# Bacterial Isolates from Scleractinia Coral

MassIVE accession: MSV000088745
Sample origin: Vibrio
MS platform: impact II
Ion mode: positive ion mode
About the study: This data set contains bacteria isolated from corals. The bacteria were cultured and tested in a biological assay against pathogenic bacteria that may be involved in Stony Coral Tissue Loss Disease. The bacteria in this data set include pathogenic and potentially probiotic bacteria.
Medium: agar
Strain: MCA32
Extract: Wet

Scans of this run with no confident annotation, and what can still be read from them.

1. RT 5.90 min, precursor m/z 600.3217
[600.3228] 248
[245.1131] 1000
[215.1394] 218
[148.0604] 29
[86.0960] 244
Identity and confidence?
Tentative composition C27H46N5O10+. This scan alone may not settle the call. Confidence 0.89.

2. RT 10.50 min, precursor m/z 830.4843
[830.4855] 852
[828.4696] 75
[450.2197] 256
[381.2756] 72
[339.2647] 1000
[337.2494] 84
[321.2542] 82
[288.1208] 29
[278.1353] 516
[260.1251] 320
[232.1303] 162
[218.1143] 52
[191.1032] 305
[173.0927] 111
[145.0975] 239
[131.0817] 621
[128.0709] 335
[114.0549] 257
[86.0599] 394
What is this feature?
Assigned ions: 339.2647 C19H35N2O3+, 131.0817 C5H11N2O2+, 86.0599 C4H8NO+. Likely Amphibactin S, CCCCCCC=CCCCCCC(=O)NC(CCCN(O)C(C)=O)C(=O)NC(CCCN(O)C(C)=O)C(=O)NC(CO)C(=O)NC(CCCN(O)C(C)=O)C(=O)O or a close isomer (C38H67N7O13, [M+H]+). Likely class: Carboxylic acids and derivatives. Confidence 0.78.
Structure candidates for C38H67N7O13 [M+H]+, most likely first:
- Amphibactin S, CCCCCCC=CCCCCCC(=O)NC(CCCN(O)C(C)=O)C(=O)NC(CCCN(O)C(C)=O)C(=O)NC(CO)C(=O)NC(CCCN(O)C(C)=O)C(=O)O (0.78)
- not listed (0.22)

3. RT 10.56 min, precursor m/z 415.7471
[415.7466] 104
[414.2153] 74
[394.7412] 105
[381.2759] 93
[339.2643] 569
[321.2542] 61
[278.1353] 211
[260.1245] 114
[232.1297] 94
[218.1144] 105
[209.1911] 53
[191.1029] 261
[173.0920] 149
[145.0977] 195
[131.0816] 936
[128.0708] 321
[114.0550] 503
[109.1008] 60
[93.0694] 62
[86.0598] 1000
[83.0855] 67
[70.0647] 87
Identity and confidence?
Low-mass fragments fit 173.0920 C7H13N2O3+, 145.0977 C6H13N2O2+, 131.0816 C5H11N2O2+, 128.0708 C6H10NO2+, 114.0550 C5H8NO2+, 86.0598 C4H8NO+, 83.0855 C6H11+, 70.0647 C4H8N+. No formula scored well. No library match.

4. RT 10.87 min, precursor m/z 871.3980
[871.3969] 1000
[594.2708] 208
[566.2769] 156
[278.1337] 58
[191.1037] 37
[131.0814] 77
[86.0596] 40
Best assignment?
Low-mass fragments fit 131.0814 C5H11N2O2+, 86.0596 C4H8NO+. No formula scored well. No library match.

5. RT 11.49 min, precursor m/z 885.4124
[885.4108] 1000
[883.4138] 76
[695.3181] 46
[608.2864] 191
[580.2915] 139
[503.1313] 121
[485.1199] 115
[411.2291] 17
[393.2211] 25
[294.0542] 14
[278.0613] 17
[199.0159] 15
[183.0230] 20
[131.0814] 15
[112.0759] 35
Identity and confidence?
Low-mass fragments fit 131.0814 C5H11N2O2+, 112.0759 C6H10NO+. No formula scored well. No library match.

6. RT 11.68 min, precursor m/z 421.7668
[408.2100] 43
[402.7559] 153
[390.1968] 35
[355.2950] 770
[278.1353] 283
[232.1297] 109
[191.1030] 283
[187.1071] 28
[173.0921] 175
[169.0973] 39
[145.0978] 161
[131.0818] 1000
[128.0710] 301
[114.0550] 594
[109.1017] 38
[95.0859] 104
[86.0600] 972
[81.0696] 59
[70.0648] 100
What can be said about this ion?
Low-mass fragments fit 173.0921 C7H13N2O3+, 145.0978 C6H13N2O2+, 131.0818 C5H11N2O2+, 128.0710 C6H10NO2+, 114.0550 C5H8NO2+, 95.0859 C7H11+, 86.0600 C4H8NO+, 70.0648 C4H8N+. No formula scored well. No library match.

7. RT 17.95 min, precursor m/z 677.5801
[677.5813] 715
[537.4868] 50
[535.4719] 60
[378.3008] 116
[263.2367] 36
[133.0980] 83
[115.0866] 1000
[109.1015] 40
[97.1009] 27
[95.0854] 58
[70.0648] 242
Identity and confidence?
Fragments: 378.3008 C23H40NO3+, 133.0980 C5H13N2O2+, 115.0866 C5H11N2O+, 70.0648 C4H8N+. Tentatively CCCCCC=CCC=CCCCCCCCCCC(=O)OC(CCCCCCCC)CCCCCCC(=O)NC(CCCN)C(=O)O or a related isomer (C41H76N2O5, [M+H]+). Confidence 0.52.
Structure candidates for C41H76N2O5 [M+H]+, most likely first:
- CCCCCCCCC=CCCCCCCCC(=O)OC(C=CCCCCCCCC)CCCCCCC(=O)NC(CCCN)C(=O)O (0.18)
- CCCCCC=CCC=CCCCCCCCC(=O)OC(CCCCCCCCC)CCCCCCCC(=O)NC(CCCN)C(=O)O (0.06)
- CCCCCC=CCC=CCCCCCCCCCC(=O)OC(CCCCCCCC)CCCCCCC(=O)NC(CCCN)C(=O)O (0.04)
- CCCCCCC=CCC=CCCCCCCCC(=O)OC(CCCCCCCC)CCCCCCCC(=O)NC(CCCN)C(=O)O (0.04)
- CCCCCCC=CCC=CCCCCCCCCCC(=O)OC(CCCCCCC)CCCCCCC(=O)NC(CCCN)C(=O)O (0.04)
- not listed (0.64)

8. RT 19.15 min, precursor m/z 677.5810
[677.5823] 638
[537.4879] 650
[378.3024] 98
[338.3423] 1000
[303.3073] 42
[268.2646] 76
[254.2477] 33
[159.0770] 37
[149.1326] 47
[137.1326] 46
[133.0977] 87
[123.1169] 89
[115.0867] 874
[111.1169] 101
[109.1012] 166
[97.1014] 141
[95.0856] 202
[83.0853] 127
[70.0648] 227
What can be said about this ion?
Ion C41H77N2O5+, likely [M+H]+ of C41H76N2O5; structure open. Confidence 0.83.
Structure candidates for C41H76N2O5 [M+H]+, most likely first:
- CCCCCCCCC=CCCCCCCCC(=O)OC(C=CCCCCCCCC)CCCCCCC(=O)NC(CCCN)C(=O)O (0.27)
- CCCCCC=CCC=CCCCCCCCCCCCC(=O)OC(CCCCCC)CCCCCCC(=O)NC(CCCN)C(=O)O (0.03)
- not listed (0.70)

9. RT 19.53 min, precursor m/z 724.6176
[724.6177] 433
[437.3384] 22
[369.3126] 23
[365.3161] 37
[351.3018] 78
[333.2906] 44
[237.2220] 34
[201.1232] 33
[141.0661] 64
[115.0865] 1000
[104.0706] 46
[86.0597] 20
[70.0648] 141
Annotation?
Low-mass fragments fit 141.0661 C6H9N2O2+, 115.0865 C5H11N2O+, 70.0648 C4H8N+. Tentative formulas, best first: C42H82N3O6+, score 0.14. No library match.

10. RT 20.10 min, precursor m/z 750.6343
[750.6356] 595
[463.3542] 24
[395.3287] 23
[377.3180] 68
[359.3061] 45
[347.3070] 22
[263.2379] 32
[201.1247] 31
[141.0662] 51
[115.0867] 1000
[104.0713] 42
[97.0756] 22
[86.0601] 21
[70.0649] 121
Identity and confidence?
Low-mass fragments fit 141.0662 C6H9N2O2+, 115.0867 C5H11N2O+, 70.0649 C4H8N+. No formula scored well. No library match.

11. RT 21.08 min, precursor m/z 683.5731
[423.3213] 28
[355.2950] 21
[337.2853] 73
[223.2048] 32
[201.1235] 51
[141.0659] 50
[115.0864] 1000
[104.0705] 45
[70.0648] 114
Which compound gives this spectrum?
Low-mass fragments fit 141.0659 C6H9N2O2+, 115.0864 C5H11N2O+, 70.0648 C4H8N+. Tentative formulas, best first: C43H75N2O4+, score 0.10. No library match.

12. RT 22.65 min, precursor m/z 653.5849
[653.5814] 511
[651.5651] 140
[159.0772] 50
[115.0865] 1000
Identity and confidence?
Ion C39H77N2O5+, likely [M+H]+ of C39H76N2O5; structure open. Confidence 0.96.
Structure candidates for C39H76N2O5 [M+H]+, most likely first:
- CCCCCCCCCCCCCCCCC(=O)OC(CCCCCCCCCCCCCC)CC(=O)NC(CCCN)C(=O)O (0.15)
- CC(C)CCCCCCCCCCCCCC(=O)OC(CCCCCCCCCCCC(C)C)CC(=O)NC(CCCN)C(=O)O (in silico) (0.06)
- CCCCCCCCCCCCCCCCC(=O)OC(CCCCCCCC)CCCCCCCC(=O)NC(CCCN)C(=O)O (0.03)
- not listed (0.76)
